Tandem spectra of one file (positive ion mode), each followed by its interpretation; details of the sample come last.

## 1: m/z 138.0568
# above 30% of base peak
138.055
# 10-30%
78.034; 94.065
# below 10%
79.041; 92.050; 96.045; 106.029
Fragments with one fitting formula: 96.045 C5H6NO+, 94.065 C6H8N+, 92.050 C6H6N+, 78.034 C5H4N+. tR 1.4 min.

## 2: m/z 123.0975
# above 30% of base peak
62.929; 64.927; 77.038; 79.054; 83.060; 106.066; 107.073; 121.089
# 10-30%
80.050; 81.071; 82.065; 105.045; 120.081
Not annotated. tR 26.7 min.

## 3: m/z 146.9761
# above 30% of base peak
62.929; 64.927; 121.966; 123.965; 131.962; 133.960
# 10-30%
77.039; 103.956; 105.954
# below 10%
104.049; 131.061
Likely inorganic or metal-containing ion. tR 25.9 min.

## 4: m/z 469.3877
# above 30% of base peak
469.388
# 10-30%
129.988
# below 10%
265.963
Ion formula C26H54NaO5+; adduct and structure open. This ion alone may not settle the call. tR 21.4 min.

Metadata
Source: Pseudo-nitzschia multistriata
Instrument: Bruker Daltonics maXis series
Material: cell pellet endo-metabolites
Medium: artificial sea water
Dataset: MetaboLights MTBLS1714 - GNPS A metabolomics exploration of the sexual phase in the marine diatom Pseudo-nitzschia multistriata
